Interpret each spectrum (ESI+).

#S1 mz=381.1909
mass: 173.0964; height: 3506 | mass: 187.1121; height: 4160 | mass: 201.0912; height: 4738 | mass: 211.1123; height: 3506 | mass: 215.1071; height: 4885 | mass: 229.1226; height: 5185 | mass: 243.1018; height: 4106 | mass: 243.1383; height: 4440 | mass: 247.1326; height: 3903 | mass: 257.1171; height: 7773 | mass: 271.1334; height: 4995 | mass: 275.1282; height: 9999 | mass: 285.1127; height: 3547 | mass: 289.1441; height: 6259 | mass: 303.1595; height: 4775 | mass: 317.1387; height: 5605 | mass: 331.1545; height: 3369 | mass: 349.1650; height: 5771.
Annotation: Likely formula C20H28O7 ([M+H]+, ion C20H29O7+). Estimated probability 0.87. Eluted at 8.9 min.
Annotated peaks: 173.0964 C12H13O+; 187.1121 C13H15O+ loss of C7H14O6; 201.0912 C13H13O2+ loss of C7H16O5; 215.1071 C14H15O2+ loss of C6H14O5; 229.1226 C15H17O2+ loss of C5H12O5; 243.1383 C16H19O2+ loss of C4H10O5; 247.1326 C15H19O3+ loss of C5H10O4; 271.1334 C17H19O3+ loss of C3H10O4; 275.1282 C16H19O4+ loss of C4H10O3; 285.1127 C17H17O4+ loss of C3H12O3; 289.1441 C17H21O4+ loss of C3H8O3; 303.1595 C18H23O4+ loss of C2H6O3; 317.1387 C18H21O5+ loss of C2H8O2; 331.1545 C19H23O5+ loss of CH6O2; 349.1650 C19H25O6+ loss of CH4O

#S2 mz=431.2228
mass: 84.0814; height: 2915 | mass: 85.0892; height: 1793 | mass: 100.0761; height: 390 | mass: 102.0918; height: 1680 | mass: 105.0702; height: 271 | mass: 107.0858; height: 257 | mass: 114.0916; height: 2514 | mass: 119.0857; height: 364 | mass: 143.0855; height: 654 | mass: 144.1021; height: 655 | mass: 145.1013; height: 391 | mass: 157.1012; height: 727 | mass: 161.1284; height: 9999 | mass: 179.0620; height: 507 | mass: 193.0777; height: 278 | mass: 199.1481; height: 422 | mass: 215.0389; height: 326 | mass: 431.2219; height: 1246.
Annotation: Ion formula probably C17H31N6O7+. The call may need more than this one scan. Estimated probability 0.60. Eluted at 9.2 min.
Annotated peaks: 84.0814 C5H10N+; 102.0918 C5H12NO+; 114.0916 C6H12NO+; 143.0855 C11H11+; 144.1021 C7H14NO2+; 157.1012 C12H13+; 161.1284 C7H17N2O2+; 431.2219 precursor

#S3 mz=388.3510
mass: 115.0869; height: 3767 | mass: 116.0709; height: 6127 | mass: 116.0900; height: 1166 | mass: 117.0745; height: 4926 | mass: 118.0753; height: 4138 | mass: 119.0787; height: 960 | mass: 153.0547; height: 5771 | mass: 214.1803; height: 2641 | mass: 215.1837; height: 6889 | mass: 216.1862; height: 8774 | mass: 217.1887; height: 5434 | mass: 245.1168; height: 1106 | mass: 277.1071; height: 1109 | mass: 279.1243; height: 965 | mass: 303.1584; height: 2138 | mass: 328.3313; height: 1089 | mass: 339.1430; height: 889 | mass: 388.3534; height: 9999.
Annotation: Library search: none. No formula scored well. Neutral losses: C2H4O2 to 328.3313. Fragments with one fitting formula: 116.0709 C5H10NO2+, 115.0869 C5H11N2O+. Eluted at 9.4 min.

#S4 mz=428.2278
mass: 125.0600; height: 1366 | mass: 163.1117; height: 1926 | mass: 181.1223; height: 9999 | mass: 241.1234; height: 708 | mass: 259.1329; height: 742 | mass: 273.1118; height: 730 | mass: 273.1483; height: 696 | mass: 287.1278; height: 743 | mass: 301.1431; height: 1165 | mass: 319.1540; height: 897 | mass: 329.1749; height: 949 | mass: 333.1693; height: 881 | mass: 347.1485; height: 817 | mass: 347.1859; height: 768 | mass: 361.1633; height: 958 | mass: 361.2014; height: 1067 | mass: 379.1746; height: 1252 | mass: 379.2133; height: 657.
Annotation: Ion formula probably C21H34NO8+. Estimated probability 0.76. Eluted at 8.8 min.
Annotated peaks: 125.0600 C7H9O2+; 163.1117 C11H15O+; 181.1223 C11H17O2+; 301.1431 C18H21O4+ loss of C3H13NO4; 319.1540 C18H23O5+ loss of C3H11NO3; 329.1749 C20H25O4+ loss of CH9NO4; 333.1693 C19H25O5+ loss of C2H9NO3; 347.1485 C19H23O6+ loss of C2H11NO2; 347.1859 C20H27O5+ loss of CH7NO3

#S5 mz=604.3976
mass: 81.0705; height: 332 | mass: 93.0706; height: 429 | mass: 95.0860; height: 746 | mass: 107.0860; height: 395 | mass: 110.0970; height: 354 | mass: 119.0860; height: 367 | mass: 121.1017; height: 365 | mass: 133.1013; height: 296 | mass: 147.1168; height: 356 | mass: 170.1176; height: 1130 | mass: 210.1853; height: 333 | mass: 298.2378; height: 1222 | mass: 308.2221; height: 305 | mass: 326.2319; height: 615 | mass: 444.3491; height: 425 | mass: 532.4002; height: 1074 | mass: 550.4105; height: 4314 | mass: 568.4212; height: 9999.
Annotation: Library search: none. No formula scored well. Neutral losses: HCl to 568.4212. Fragments with one fitting formula: 95.0860 C7H11+. Eluted at 9.3 min.

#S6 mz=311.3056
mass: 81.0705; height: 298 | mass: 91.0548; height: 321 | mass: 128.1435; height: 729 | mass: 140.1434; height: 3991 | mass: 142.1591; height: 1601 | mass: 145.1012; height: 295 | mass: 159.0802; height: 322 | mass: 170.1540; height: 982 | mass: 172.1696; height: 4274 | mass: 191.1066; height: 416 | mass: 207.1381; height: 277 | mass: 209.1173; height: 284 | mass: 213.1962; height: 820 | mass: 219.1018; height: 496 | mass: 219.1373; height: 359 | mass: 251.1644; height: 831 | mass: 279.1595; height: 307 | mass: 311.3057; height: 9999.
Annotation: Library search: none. Candidate ion formulas, none certain: C19H39N2O+, score 0.70. The first would be C19H38N2O as [M+H]+. Assuming C19H39N2O+: peaks explained: 213.1962 C12H25N2O+, 172.1696 C10H22NO+, 170.1540 C10H20NO+, 145.1012 C11H13+, 142.1591 C9H20N+, 140.1434 C9H18N+, 128.1435 C8H18N+, 91.0548 C7H7+, 81.0705 C6H9+. Eluted at 9.3 min.

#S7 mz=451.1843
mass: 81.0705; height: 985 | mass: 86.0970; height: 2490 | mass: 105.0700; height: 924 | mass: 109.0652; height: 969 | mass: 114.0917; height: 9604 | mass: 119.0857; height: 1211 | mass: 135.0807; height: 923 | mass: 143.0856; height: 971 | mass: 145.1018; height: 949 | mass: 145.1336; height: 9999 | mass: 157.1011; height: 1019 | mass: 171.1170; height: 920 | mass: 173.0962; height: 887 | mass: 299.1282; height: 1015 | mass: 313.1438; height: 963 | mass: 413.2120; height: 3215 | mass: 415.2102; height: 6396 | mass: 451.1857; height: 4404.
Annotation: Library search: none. No formula scored well. Neutral losses: HCl to 415.2102. Fragments with one fitting formula: 171.1170 C13H15+, 157.1011 C12H13+, 145.1018 C11H13+, 143.0856 C11H11+, 135.0807 C9H11O+, 119.0857 C9H11+, 114.0917 C6H12NO+, 109.0652 C7H9O+, 105.0700 C8H9+, 86.0970 C5H12N+, 81.0705 C6H9+. Eluted at 9.2 min.

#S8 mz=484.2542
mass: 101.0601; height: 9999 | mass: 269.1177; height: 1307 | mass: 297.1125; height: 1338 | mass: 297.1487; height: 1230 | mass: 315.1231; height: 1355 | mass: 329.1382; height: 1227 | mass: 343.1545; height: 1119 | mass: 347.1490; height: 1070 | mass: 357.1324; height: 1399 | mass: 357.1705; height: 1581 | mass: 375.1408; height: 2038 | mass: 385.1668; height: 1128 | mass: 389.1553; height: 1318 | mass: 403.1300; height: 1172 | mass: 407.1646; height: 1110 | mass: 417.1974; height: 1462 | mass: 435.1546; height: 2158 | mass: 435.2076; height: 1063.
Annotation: Ion formula C24H38NO9+; adduct and structure open. This scan alone may not settle the call. Some main peaks are unassigned, so the spectrum may be mixed. Eluted at 8.8 min.

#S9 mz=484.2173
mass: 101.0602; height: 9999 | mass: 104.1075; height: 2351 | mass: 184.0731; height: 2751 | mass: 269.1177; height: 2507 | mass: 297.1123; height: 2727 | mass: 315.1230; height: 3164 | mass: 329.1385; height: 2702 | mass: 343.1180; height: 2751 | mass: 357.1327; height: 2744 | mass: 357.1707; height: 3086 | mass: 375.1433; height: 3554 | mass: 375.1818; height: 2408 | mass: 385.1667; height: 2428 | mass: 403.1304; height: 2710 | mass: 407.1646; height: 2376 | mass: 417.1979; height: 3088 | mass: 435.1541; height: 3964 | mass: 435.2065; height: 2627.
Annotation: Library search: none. No formula scored well. Fragments with one fitting formula: 104.1075 C5H14NO+, 101.0602 C5H9O2+. Eluted at 8.8 min.

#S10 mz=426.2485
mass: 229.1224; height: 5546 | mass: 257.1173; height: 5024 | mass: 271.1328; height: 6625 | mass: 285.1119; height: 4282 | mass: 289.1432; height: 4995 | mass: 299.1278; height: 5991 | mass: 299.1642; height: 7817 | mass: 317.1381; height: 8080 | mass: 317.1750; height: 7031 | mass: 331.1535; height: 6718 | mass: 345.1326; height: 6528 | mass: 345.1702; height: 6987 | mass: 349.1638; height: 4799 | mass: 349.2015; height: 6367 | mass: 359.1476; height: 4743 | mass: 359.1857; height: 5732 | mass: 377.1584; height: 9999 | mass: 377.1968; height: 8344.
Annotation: Likely formula C22H32O7 ([M+NH4]+, ion C22H36NO7+). Eluted at 9.2 min.

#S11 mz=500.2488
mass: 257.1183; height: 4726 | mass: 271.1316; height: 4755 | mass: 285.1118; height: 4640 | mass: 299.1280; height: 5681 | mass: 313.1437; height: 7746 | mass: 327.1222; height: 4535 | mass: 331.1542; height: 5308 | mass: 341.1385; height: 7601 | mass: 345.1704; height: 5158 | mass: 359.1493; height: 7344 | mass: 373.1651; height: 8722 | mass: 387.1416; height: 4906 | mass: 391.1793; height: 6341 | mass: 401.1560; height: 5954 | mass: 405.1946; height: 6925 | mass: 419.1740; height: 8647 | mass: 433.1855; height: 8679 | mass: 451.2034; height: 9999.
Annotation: Ion formula probably C24H38NO10+. Another ion of the same compound would help confirm this. Eluted at 9.0 min.

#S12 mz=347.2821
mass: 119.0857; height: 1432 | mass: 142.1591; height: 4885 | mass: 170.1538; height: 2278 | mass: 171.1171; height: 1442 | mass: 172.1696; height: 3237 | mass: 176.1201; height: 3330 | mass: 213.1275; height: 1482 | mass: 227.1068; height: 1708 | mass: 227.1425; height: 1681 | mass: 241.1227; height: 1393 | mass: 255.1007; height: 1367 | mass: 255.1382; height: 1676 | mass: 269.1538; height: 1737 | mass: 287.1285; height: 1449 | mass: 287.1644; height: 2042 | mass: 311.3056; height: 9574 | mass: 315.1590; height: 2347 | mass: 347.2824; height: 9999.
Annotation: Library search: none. No formula scored well. Neutral losses: HCl to 311.3056. Fragments with one fitting formula: 142.1591 C9H20N+, 119.0857 C9H11+. Eluted at 9.4 min.

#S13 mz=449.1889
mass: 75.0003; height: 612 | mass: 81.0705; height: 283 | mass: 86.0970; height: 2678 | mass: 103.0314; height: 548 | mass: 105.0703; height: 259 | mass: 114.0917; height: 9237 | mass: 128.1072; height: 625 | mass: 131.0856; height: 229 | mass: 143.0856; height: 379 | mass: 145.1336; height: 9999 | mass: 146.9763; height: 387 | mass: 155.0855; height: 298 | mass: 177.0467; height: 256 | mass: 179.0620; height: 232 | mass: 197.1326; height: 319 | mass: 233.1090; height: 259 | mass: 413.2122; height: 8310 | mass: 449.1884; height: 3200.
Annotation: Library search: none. No formula scored well. Neutral losses: HCl to 413.2122. Fragments with one fitting formula: 128.1072 C7H14NO+, 114.0917 C6H12NO+, 86.0970 C5H12N+. Eluted at 9.1 min.

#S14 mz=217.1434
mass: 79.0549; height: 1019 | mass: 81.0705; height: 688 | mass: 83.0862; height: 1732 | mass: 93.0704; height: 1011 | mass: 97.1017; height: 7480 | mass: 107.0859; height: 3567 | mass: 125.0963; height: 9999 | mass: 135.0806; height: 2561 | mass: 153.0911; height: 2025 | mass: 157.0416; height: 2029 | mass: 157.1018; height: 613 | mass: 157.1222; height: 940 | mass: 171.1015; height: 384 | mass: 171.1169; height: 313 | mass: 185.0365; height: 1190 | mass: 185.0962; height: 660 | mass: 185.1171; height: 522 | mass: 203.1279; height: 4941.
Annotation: [M+H]+ of C11H20O4, probably Dimethyl azelate, COC(=O)CCCCCCCC(=O)OC. Likely class: Fatty Acyls. Estimated probability 0.71. Eluted at 9.2 min.
Chance of each structure for C11H20O4 [M+H]+: 71% Dimethyl azelate, COC(=O)CCCCCCCC(=O)OC; 4% 10-Methoxy-10-oxodecanoic acid, COC(=O)CCCCCCCCC(=O)O; 25% something else
Annotated peaks: 79.0549 C6H7+ loss of C5H14O4; 81.0705 C6H9+ loss of C5H12O4; 83.0862 C6H11+ loss of C5H10O4; 93.0704 C7H9+ loss of C4H12O4; 97.1017 C7H13+ loss of C4H8O4; 107.0859 C8H11+ loss of C3H10O4; 125.0963 C8H13O+ loss of C3H8O3; 135.0806 C9H11O+ loss of C2H10O3; 153.0911 C9H13O2+ loss of C2H8O2; 157.1222 C9H17O2+ (*CCCCCCCC(=O)OC); 185.1171 C10H17O3+ loss of CH4O; 203.1279 C10H19O4+ loss of CH2

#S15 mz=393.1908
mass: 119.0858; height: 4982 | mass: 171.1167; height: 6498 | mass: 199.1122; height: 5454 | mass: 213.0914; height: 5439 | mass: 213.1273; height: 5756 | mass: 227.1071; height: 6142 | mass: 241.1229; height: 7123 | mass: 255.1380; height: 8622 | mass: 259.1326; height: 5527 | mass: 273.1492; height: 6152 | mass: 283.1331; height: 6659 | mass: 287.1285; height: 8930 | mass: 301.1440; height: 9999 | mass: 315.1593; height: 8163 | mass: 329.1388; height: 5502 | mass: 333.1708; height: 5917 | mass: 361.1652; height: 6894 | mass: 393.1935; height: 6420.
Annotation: Likely formula C21H28O7 ([M+H]+, ion C21H29O7+). Estimated probability 0.86. Eluted at 9.1 min.
Annotated peaks: 119.0858 C9H11+; 171.1167 C13H15+; 199.1122 C14H15O+ loss of C7H14O6; 213.0914 C14H13O2+ loss of C7H16O5; 213.1273 C15H17O+ loss of C6H12O6; 227.1071 C15H15O2+ loss of C6H14O5; 241.1229 C16H17O2+ loss of C5H12O5; 255.1380 C17H19O2+ loss of C4H10O5; 259.1326 C16H19O3+ loss of C5H10O4; 273.1492 C17H21O3+ loss of C4H8O4; 283.1331 C18H19O3+ loss of C3H10O4; 287.1285 C17H19O4+ loss of C4H10O3; 301.1440 C18H21O4+ loss of C3H8O3; 315.1593 C19H23O4+ loss of C2H6O3; 329.1388 C19H21O5+ loss of C2H8O2; 333.1708 C19H25O5+ loss of C2H4O2; 361.1652 C20H25O6+ loss of CH4O; 393.1935 precursor

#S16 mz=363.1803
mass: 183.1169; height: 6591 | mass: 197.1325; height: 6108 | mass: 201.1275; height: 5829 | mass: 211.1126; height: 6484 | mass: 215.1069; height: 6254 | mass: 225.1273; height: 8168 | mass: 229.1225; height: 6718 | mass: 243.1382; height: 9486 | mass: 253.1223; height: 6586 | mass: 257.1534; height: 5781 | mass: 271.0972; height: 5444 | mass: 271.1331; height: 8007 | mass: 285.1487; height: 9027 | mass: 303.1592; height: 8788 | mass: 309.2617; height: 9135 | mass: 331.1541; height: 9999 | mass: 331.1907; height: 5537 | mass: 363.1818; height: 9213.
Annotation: Likely formula C20H26O6 ([M+H]+, ion C20H27O6+). Estimated probability 0.87. Eluted at 9.3 min.
Annotated peaks: 183.1169 C14H15+ loss of C6H12O6; 197.1325 C15H17+ loss of C5H10O6; 201.1275 C14H17O+ loss of C6H10O5; 211.1126 C15H15O+ loss of C5H12O5; 215.1069 C14H15O2+ loss of C6H12O4; 225.1273 C16H17O+ loss of C4H10O5; 229.1225 C15H17O2+ loss of C5H10O4; 243.1382 C16H19O2+ loss of C4H8O4; 253.1223 C17H17O2+ loss of C3H10O4; 257.1534 C17H21O2+ loss of C3H6O4; 271.1331 C17H19O3+ loss of C3H8O3; 285.1487 C18H21O3+ loss of C2H6O3; 303.1592 C18H23O4+ loss of C2H4O2; 331.1541 C19H23O5+ loss of CH4O; 363.1818 precursor

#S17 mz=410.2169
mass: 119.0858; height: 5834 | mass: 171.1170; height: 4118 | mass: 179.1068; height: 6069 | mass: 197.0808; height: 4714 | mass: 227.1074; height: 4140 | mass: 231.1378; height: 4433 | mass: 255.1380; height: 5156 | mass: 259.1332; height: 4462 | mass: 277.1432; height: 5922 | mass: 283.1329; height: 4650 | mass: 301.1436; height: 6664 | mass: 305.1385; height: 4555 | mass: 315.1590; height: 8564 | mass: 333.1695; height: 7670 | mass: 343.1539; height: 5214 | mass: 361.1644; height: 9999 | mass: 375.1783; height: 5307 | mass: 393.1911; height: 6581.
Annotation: Likely formula C21H28O7 ([M+NH4]+, ion C21H32NO7+). This scan alone may not settle the call. Estimated probability 0.92. Eluted at 9.0 min.
Annotated peaks: 119.0858 C9H11+; 171.1170 C13H15+; 179.1068 C11H15O2+; 197.0808 C10H13O4+; 231.1378 C15H19O2+ loss of C6H13NO5; 259.1332 C16H19O3+ loss of C5H13NO4; 277.1432 C16H21O4+ loss of C5H11NO3; 283.1329 C18H19O3+ loss of C3H13NO4; 301.1436 C18H21O4+ loss of C3H11NO3; 305.1385 C17H21O5+ loss of C4H11NO2; 315.1590 C19H23O4+ loss of C2H9NO3; 333.1695 C19H25O5+ loss of C2H7NO2; 343.1539 C20H23O5+ loss of CH9NO2; 361.1644 C20H25O6+ loss of CH7NO; 393.1911 C21H29O7+ loss of NH3

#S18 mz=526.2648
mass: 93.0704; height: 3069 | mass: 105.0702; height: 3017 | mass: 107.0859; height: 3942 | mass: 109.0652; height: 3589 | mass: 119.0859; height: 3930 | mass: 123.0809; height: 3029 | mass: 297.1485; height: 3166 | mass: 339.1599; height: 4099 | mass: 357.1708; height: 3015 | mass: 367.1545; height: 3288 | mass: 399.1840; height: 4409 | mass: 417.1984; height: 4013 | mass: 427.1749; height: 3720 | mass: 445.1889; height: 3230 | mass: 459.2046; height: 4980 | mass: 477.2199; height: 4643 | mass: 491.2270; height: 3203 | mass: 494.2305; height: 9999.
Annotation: Ion formula probably C26H40NO10+. Estimated probability 0.77. Eluted at 9.2 min.
Annotated peaks: 93.0704 C7H9+; 105.0702 C8H9+; 107.0859 C8H11+; 109.0652 C7H9O+; 119.0859 C9H11+; 123.0809 C8H11O+; 427.1749 C24H27O7+ loss of C2H13NO3; 445.1889 C24H29O8+ loss of C2H11NO2; 459.2046 C25H31O8+ loss of CH9NO2; 491.2270 C26H35O9+ loss of H2O + NH3

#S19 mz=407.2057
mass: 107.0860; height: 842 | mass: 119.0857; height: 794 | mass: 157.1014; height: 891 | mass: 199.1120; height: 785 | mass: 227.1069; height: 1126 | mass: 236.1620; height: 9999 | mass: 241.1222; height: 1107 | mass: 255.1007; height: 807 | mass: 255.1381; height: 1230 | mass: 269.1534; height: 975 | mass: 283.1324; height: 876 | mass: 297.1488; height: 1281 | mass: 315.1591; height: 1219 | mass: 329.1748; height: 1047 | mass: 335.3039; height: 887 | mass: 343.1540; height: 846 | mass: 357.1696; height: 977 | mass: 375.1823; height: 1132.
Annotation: Likely formula C22H30O7 ([M+H]+, ion C22H31O7+). Estimated probability 0.85. Eluted at 9.4 min.
Annotated peaks: 107.0860 C8H11+; 119.0857 C9H11+; 157.1014 C12H13+; 199.1120 C14H15O+; 227.1069 C15H15O2+ loss of C7H16O5; 241.1222 C16H17O2+ loss of C6H14O5; 255.1381 C17H19O2+ loss of C5H12O5; 269.1534 C18H21O2+ loss of C4H10O5; 297.1488 C19H21O3+ loss of C3H10O4; 315.1591 C19H23O4+ loss of C3H8O3; 329.1748 C20H25O4+ loss of C2H6O3; 343.1540 C20H23O5+ loss of C2H8O2; 357.1696 C21H25O5+ loss of CH6O2; 375.1823 C21H27O6+ loss of CH4O

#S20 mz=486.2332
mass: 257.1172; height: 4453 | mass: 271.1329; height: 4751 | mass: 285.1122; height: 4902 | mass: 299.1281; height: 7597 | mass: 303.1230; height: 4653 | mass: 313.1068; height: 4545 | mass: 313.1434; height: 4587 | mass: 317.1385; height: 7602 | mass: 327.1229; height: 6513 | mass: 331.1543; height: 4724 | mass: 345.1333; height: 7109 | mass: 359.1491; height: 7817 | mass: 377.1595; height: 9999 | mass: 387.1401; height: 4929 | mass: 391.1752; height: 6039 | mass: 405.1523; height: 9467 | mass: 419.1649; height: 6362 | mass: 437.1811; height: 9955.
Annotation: Likely formula C23H32O10 ([M+NH4]+, ion C23H36NO10+). Eluted at 8.9 min.

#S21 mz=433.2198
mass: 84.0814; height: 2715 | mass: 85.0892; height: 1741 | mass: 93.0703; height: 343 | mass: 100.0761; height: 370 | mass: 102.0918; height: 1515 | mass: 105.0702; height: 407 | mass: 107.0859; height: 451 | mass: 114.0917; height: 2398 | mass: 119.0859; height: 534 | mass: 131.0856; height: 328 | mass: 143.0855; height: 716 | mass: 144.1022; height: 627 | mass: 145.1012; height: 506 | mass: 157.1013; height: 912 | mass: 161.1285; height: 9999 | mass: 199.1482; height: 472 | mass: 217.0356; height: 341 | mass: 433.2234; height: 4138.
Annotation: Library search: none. No formula scored well. Fragments with one fitting formula: 157.1013 C12H13+, 145.1012 C11H13+, 144.1022 C7H14NO2+, 143.0855 C11H11+, 119.0859 C9H11+, 114.0917 C6H12NO+, 102.0918 C5H12NO+, 84.0814 C5H10N+. Eluted at 9.3 min.

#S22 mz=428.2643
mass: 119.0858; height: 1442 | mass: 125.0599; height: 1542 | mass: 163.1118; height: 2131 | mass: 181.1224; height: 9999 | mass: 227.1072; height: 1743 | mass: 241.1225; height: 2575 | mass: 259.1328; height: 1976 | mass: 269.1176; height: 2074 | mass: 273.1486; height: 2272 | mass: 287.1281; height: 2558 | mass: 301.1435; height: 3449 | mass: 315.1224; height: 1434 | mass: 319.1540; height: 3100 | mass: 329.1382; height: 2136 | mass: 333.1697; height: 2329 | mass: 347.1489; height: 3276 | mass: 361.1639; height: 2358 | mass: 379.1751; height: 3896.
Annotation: Likely formula C22H34O7 ([M+NH4]+, ion C22H38NO7+). Some main peaks are unassigned, so the spectrum may be mixed. Eluted at 9.3 min.

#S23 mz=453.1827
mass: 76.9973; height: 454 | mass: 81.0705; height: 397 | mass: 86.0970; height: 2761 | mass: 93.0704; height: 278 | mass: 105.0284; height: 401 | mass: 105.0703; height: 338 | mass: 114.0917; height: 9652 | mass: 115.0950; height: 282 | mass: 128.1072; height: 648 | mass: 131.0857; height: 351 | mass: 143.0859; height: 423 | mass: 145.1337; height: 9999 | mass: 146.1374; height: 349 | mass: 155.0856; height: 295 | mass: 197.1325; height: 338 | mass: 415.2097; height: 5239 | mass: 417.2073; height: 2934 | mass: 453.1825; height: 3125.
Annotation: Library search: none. No formula scored well. Neutral losses: HCl to 417.2073. Fragments with one fitting formula: 128.1072 C7H14NO+, 114.0917 C6H12NO+, 86.0970 C5H12N+. Eluted at 9.1 min.

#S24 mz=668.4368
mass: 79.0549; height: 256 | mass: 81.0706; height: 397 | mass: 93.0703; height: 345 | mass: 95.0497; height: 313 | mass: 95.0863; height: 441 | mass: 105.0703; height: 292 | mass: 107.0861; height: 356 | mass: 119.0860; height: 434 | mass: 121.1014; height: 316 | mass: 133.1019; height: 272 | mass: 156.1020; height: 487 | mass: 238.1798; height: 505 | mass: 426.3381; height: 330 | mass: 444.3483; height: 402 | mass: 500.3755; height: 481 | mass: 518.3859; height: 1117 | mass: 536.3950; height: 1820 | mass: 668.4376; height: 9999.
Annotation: Ion formula probably C36H62NO10+. Estimated probability 0.75. Eluted at 9.1 min.
Annotated peaks: 79.0549 C6H7+; 81.0706 C6H9+; 93.0703 C7H9+; 95.0497 C6H7O+; 95.0863 C7H11+; 105.0703 C8H9+; 107.0861 C8H11+; 119.0860 C9H11+; 121.1014 C9H13+; 133.1019 C10H13+; 156.1020 C8H14NO2+; 426.3381 C28H44NO2+; 444.3483 C28H46NO3+; 500.3755 C31H50NO4+ loss of C5H12O6; 518.3859 C31H52NO5+ loss of C5H10O5; 536.3950 C31H54NO6+ loss of C5H8O4; 668.4376 precursor

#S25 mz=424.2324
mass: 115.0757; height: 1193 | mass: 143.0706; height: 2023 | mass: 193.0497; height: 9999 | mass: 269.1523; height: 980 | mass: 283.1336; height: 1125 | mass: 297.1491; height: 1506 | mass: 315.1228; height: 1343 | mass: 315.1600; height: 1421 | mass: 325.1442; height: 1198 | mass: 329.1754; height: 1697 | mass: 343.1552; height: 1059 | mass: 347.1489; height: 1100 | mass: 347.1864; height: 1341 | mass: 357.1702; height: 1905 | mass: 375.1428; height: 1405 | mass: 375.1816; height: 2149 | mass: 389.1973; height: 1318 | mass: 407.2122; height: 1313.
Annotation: Likely formula C22H30O7 ([M+NH4]+, ion C22H34NO7+). Estimated probability 0.86. Eluted at 9.0 min.
Annotated peaks: 115.0757 C6H11O2+; 143.0706 C7H11O3+; 193.0497 C10H9O4+; 297.1491 C19H21O3+ loss of C3H13NO4; 315.1600 C19H23O4+ loss of C3H11NO3; 325.1442 C20H21O4+ loss of C2H13NO3; 329.1754 C20H25O4+ loss of C2H9NO3; 343.1552 C20H23O5+ loss of C2H11NO2; 347.1489 C19H23O6+ loss of C3H11NO; 347.1864 C20H27O5+ loss of C2H7NO2; 357.1702 C21H25O5+ loss of CH9NO2; 375.1816 C21H27O6+ loss of CH7NO; 389.1973 C22H29O6+ loss of H2O + NH3

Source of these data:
Source given for the study: environmental samples
Instrument: Q Exactive
Study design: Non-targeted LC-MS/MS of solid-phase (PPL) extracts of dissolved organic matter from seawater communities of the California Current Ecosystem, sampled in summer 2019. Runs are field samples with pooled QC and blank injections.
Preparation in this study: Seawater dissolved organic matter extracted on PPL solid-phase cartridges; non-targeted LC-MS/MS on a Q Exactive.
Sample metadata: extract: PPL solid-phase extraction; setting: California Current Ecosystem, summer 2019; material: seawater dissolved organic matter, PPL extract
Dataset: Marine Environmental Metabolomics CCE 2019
